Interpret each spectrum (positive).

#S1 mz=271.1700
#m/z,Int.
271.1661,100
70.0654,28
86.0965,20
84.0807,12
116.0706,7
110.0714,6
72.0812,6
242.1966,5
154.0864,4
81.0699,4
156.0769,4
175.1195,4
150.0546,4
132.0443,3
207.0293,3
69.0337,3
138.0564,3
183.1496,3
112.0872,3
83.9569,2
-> Low-mass fragments fit 110.0714 C5H8N3+, 86.0965 C5H12N+, 84.0807 C5H10N+, 81.0699 C6H9+, 72.0812 C4H10N+, 70.0654 C4H8N+, 69.0337 C4H5O+. Retention 2.1 min.

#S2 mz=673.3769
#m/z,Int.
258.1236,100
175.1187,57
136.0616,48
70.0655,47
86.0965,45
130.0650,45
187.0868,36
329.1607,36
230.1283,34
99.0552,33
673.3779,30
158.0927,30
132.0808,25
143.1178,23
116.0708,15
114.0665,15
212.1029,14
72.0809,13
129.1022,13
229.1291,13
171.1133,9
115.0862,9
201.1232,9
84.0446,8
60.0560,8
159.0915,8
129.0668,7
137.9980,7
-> Low-mass fragments fit 159.0915 C10H11N2+, 143.1178 C7H15N2O+, 136.0616 C5H6N5+, 132.0808 C9H10N+, 130.0650 C9H8N+, 129.1022 C6H13N2O+, 116.0708 C5H10NO2+, 115.0862 C5H11N2O+, 114.0665 C4H8N3O+, 99.0552 C4H7N2O+, 86.0965 C5H12N+, 84.0446 C4H6NO+, 72.0809 C4H10N+, 70.0655 C4H8N+. Retention 2.4 min.

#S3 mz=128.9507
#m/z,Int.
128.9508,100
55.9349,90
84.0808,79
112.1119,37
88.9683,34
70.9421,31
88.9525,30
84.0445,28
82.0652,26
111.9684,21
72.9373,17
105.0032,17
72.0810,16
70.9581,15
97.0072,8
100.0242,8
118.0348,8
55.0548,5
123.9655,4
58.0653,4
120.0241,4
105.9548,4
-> No confident match or formula. Retention 1.8 min.

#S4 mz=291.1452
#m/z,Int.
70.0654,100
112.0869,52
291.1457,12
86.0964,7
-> Ranked ion formulas (unconfirmed): C14H19N4O3+ (score 0.71, explains 74%). The first would be C14H18N4O3 as [M+H]+. If C14H19N4O3+: peaks explained: 112.0869 C5H10N3+, 86.0964 C5H12N+, 70.0654 C4H8N+. Retention 2.3 min.

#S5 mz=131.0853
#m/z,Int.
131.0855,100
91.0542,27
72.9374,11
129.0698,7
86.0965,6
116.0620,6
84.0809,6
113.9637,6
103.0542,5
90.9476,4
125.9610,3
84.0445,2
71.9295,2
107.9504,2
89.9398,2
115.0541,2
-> Mass differences fit C2H4 to 103.0542. Low-mass fragments fit 129.0698 C10H9+, 115.0541 C9H7+, 103.0542 C8H7+, 91.0542 C7H7+. Retention 2.5 min.

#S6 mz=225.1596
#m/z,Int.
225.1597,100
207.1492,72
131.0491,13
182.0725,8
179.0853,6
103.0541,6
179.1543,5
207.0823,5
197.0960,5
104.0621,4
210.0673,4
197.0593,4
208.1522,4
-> Ion formula probably C12H21N2O2+. The call may need more than this one scan. Confidence 0.83. Retention 2.5 min.
Chance of each structure for C12H20N2O2 [M+H]+: 8-(1-methylimidazol-2-yl)octanoic acid, Cn1ccnc1CCCCCCCC(=O)O 0.11; something else 0.89
Peak formulas, by exact mass: m/z 225.1597 C12H21N2O2+ precursor; m/z 207.1492 C12H19N2O+ (loss of H2O); m/z 179.1543 C11H19N2+ (loss of CH2O2); m/z 103.0541 C8H7+

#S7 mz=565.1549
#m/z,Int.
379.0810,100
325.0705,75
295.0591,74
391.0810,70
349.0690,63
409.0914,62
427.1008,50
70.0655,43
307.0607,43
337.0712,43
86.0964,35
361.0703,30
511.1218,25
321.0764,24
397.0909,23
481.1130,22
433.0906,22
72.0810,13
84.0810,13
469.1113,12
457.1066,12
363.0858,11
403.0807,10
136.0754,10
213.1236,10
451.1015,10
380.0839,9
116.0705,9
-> Low-mass fragments fit 136.0754 C8H10NO+, 116.0705 C5H10NO2+, 86.0964 C5H12N+, 84.0810 C5H10N+, 72.0810 C4H10N+, 70.0655 C4H8N+. Retention 2.6 min.

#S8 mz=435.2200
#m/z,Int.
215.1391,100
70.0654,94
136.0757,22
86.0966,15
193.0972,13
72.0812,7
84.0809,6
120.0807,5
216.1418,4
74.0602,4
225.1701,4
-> Low-mass fragments fit 136.0757 C8H10NO+, 120.0807 C8H10N+, 86.0966 C5H12N+, 84.0809 C5H10N+, 72.0812 C4H10N+, 70.0654 C4H8N+. Retention 2.4 min.

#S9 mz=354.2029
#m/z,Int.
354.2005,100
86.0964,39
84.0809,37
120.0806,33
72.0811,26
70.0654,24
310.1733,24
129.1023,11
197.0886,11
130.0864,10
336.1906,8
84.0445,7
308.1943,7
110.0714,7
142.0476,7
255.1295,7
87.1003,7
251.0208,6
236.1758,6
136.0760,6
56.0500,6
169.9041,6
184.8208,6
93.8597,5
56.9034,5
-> Low-mass fragments fit 136.0760 C8H10NO+, 130.0864 C6H12NO2+, 129.1023 C6H13N2O+, 120.0806 C8H10N+, 110.0714 C5H8N3+, 86.0964 C5H12N+, 84.0809 C5H10N+, 84.0445 C4H6NO+, 72.0811 C4H10N+, 70.0654 C4H8N+, 56.0500 C3H6N+. Ranked ion formulas (unconfirmed): C17H28N3O5+ (score 0.23, explains 70%). Retention 2.1 min.

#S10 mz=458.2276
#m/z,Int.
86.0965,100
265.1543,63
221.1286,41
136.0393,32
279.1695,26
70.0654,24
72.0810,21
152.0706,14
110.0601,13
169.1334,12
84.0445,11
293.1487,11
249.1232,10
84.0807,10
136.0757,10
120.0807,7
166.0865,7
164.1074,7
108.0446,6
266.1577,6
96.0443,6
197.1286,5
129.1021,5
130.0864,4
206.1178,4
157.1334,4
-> Ion formula probably C24H32N3O6+. Confidence 0.70. Retention 2.7 min.
Peak formulas, by exact mass: m/z 293.1487 C15H21N2O4+; m/z 279.1695 C15H23N2O3+; m/z 265.1543 C14H21N2O3+; m/z 249.1232 C13H17N2O3+; m/z 221.1286 C12H17N2O2+; m/z 206.1178 C12H16NO2+; m/z 197.1286 C10H17N2O2+; m/z 169.1334 C9H17N2O+; m/z 166.0865 C9H12NO2+; m/z 164.1074 C10H14NO+; m/z 157.1334 C8H17N2O+; m/z 152.0706 C8H10NO2+; m/z 136.0757 C8H10NO+; m/z 136.0393 C7H6NO2+; m/z 130.0864 C6H12NO2+; m/z 129.1021 C6H13N2O+; m/z 120.0807 C8H10N+; m/z 110.0601 C6H8NO+; m/z 108.0446 C6H6NO+; m/z 96.0443 C5H6NO+; m/z 86.0965 C5H12N+; m/z 84.0807 C5H10N+; m/z 84.0445 C4H6NO+; m/z 72.0810 C4H10N+; m/z 70.0654 C4H8N+

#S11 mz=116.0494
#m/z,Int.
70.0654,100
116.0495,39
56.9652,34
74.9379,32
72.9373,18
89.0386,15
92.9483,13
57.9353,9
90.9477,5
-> Ion formula probably C8H6N+. Another ion of the same compound would help confirm this. Much of the strong signal is not assigned to this ion. Retention 1.8 min.

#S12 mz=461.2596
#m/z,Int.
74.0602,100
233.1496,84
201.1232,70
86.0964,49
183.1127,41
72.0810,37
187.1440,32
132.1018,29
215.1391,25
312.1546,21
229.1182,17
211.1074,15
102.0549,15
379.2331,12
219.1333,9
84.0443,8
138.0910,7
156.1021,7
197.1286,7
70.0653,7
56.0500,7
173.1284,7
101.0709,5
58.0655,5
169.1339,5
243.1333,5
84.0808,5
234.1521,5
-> C20H37N4O8+; most likely C20H36N4O8 as [M+H]+. No structure assigned. This scan alone may not settle the call. Confidence 0.92. Retention 2.5 min.
Chance of each structure for C20H36N4O8 [M+H]+: CC(C)CC(NC(=O)C(NC(=O)C(NC(=O)C(N)CCC(=O)O)C(C)C)C(C)O)C(=O)O (in silico) 0.07; CCC(C)C(NC(=O)C(NC(=O)C(NC(=O)C(N)CCC(=O)O)C(C)C)C(C)O)C(=O)O (in silico) 0.03; something else 0.90
Peak formulas, by exact mass: m/z 312.1546 C14H22N3O5+; m/z 243.1333 C11H19N2O4+; m/z 233.1496 C10H21N2O4+; m/z 229.1182 C10H17N2O4+; m/z 219.1333 C9H19N2O4+; m/z 215.1391 C10H19N2O3+; m/z 211.1074 C10H15N2O3+; m/z 201.1232 C9H17N2O3+; m/z 197.1286 C10H17N2O2+; m/z 187.1440 C9H19N2O2+; m/z 183.1127 C9H15N2O2+; m/z 173.1284 C8H17N2O2+; m/z 169.1339 C9H17N2O+; m/z 156.1021 C8H14NO2+; m/z 138.0910 C8H12NO+; m/z 132.1018 C6H14NO2+; m/z 102.0549 C4H8NO2+; m/z 101.0709 C4H9N2O+; m/z 86.0964 C5H12N+; m/z 84.0808 C5H10N+; m/z 84.0443 C4H6NO+; m/z 74.0602 C3H8NO+; m/z 72.0810 C4H10N+; m/z 70.0653 C4H8N+; m/z 58.0655 C3H8N+; m/z 56.0500 C3H6N+

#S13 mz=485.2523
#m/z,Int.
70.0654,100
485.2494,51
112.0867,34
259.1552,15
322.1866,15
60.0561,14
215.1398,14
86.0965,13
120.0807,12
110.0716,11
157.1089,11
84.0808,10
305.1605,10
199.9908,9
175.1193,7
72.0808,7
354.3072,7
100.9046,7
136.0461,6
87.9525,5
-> Likely Arg-Phe-Tyr, NC(N)=NCCCC(N)C(=O)NC(Cc1ccccc1)C(=O)NC(Cc1ccc(O)cc1)C(=O)O or a close isomer (C24H32N6O5, [M+H]+). Class: Polypeptides. Confidence 0.74. Retention 2.1 min.
Chance of each structure for C24H32N6O5 [M+H]+: Arg-Phe-Tyr, NC(N)=NCCCC(N)C(=O)NC(Cc1ccccc1)C(=O)NC(Cc1ccc(O)cc1)C(=O)O 0.74; something else 0.26
Peak formulas, by exact mass: m/z 485.2494 C24H33N6O5+ precursor; m/z 322.1866 C15H24N5O3+; m/z 305.1605 C15H21N4O3+; m/z 259.1552 C14H19N4O+; m/z 215.1398 C10H19N2O3+; m/z 175.1193 C6H15N4O2+; m/z 157.1089 C6H13N4O+; m/z 120.0807 C8H10N+; m/z 112.0867 C5H10N3+; m/z 110.0716 C5H8N3+; m/z 86.0965 C5H12N+; m/z 84.0808 C5H10N+; m/z 72.0808 C4H10N+; m/z 70.0654 C4H8N+

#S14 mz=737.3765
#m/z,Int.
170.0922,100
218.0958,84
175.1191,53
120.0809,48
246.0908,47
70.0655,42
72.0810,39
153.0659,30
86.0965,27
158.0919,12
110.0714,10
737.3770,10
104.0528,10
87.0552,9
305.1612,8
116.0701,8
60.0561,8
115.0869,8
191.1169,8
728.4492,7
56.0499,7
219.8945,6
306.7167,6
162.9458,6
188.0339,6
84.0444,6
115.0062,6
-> Low-mass fragments fit 170.0922 C7H12N3O2+, 158.0919 C6H12N3O2+, 153.0659 C7H9N2O2+, 120.0809 C8H10N+, 116.0701 C5H10NO2+, 115.0869 C5H11N2O+, 110.0714 C5H8N3+, 87.0552 C3H7N2O+, 86.0965 C5H12N+, 84.0444 C4H6NO+, 72.0810 C4H10N+, 70.0655 C4H8N+, 56.0499 C3H6N+. Retention 2.6 min.

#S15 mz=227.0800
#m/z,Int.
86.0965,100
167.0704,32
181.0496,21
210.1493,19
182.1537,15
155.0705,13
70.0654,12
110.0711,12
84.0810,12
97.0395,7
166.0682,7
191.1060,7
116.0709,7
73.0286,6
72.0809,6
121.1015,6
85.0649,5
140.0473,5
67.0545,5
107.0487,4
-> Low-mass fragments fit 155.0705 C8H11O3+, 116.0709 C5H10NO2+, 110.0711 C5H8N3+, 97.0395 C4H5N2O+, 86.0965 C5H12N+, 85.0649 C5H9O+, 84.0810 C5H10N+, 73.0286 C3H5O2+, 72.0809 C4H10N+, 70.0654 C4H8N+. Retention 2.2 min.

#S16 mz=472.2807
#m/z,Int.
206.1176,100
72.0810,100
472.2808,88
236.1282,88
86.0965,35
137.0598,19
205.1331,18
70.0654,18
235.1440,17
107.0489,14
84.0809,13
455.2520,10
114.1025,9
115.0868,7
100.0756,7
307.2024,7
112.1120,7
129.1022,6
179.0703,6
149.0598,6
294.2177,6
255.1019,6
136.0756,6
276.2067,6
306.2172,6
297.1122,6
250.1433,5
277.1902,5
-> C26H38N3O5+; most likely C26H37N3O5 as [M+H]+. No structure assigned. Class: Phenols. This scan alone may not settle the call. Confidence 0.87. Retention 2.9 min.
Chance of each structure for C26H37N3O5 [M+H]+: COc1cc(CCC(=O)NCCCN(CCCCN)C(=O)CCc2ccc(O)cc2)ccc1O (in silico) 0.10; COc1cc(CCC(=O)N(CCCCN)CCCNC(=O)CCc2ccc(O)cc2)ccc1O (in silico) 0.04; something else 0.86
Peak formulas, by exact mass: m/z 472.2808 C26H38N3O5+ precursor; m/z 307.2024 C17H27N2O3+; m/z 306.2172 C17H28N3O2+; m/z 297.1122 C18H17O4+; m/z 294.2177 C16H28N3O2+; m/z 277.1902 C16H25N2O2+; m/z 276.2067 C16H26N3O+; m/z 255.1019 C16H15O3+; m/z 250.1433 C14H20NO3+; m/z 236.1282 C13H18NO3+; m/z 235.1440 C13H19N2O2+; m/z 206.1176 C12H16NO2+; m/z 205.1331 C12H17N2O+; m/z 179.0703 C10H11O3+; m/z 149.0598 C9H9O2+; m/z 137.0598 C8H9O2+; m/z 136.0756 C8H10NO+; m/z 129.1022 C6H13N2O+; m/z 115.0868 C5H11N2O+; m/z 114.1025 C5H12N3+; m/z 112.1120 C7H14N+; m/z 107.0489 C7H7O+; m/z 100.0756 C5H10NO+; m/z 86.0965 C5H12N+; m/z 84.0809 C5H10N+; m/z 72.0810 C4H10N+; m/z 70.0654 C4H8N+

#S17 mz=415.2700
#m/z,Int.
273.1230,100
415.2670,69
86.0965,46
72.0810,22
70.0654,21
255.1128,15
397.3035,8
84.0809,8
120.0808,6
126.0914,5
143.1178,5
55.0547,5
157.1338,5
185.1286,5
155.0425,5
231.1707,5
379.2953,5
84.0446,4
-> Ranked ion formulas (unconfirmed): C23H35N4O3+ (score 0.88, explains 89%). The first would be C23H34N4O3 as [M+H]+. If C23H35N4O3+: fragment formulas: 273.1230 C15H17N2O3+, 255.1128 C15H15N2O2+, 231.1707 C11H23N2O3+, 185.1286 C9H17N2O2+, 157.1338 C8H17N2O+, 143.1178 C7H15N2O+, 126.0914 C7H12NO+, 120.0808 C8H10N+, 86.0965 C5H12N+, 84.0809 C5H10N+, 84.0446 C4H6NO+, 72.0810 C4H10N+, 70.0654 C4H8N+, 55.0547 C4H7+. Retention 3.0 min.

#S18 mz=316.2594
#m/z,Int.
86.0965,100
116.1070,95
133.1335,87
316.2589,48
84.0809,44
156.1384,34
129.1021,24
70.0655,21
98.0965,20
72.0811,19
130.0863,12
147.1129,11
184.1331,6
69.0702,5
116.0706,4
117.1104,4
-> Ranked ion formulas (unconfirmed): C16H34N3O3+ (score 0.87, explains 98%). The first would be C16H33N3O3 as [M+H]+. If C16H34N3O3+: fragment formulas: 184.1331 C10H18NO2+, 156.1384 C9H18NO+, 147.1129 C6H15N2O2+, 133.1335 C6H17N2O+, 130.0863 C6H12NO2+, 129.1021 C6H13N2O+, 116.1070 C6H14NO+, 116.0706 C5H10NO2+, 98.0965 C6H12N+, 86.0965 C5H12N+, 84.0809 C5H10N+, 72.0811 C4H10N+, 70.0655 C4H8N+, 69.0702 C5H9+. Retention 2.2 min.

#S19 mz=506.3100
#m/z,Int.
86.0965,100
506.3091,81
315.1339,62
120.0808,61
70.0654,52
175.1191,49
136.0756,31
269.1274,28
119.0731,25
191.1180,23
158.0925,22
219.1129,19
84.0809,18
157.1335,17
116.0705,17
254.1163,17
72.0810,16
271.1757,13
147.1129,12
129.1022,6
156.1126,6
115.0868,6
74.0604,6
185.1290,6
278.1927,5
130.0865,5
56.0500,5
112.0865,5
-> Low-mass fragments fit 158.0925 C6H12N3O2+, 157.1335 C8H17N2O+, 156.1126 C7H14N3O+, 147.1129 C6H15N2O2+, 136.0756 C8H10NO+, 130.0865 C6H12NO2+, 129.1022 C6H13N2O+, 120.0808 C8H10N+, 116.0705 C5H10NO2+, 115.0868 C5H11N2O+, 86.0965 C5H12N+, 84.0809 C5H10N+, 74.0604 C3H8NO+, 72.0810 C4H10N+, 70.0654 C4H8N+, 56.0500 C3H6N+. Retention 2.4 min.

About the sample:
Source: Homo sapiens
Acquired on: Q Exactive
Preparation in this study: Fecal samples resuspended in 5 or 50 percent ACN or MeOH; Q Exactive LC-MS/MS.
This injection: extract: 50% acetonitrile; material: feces
Dataset: Fecal characterization test dataset
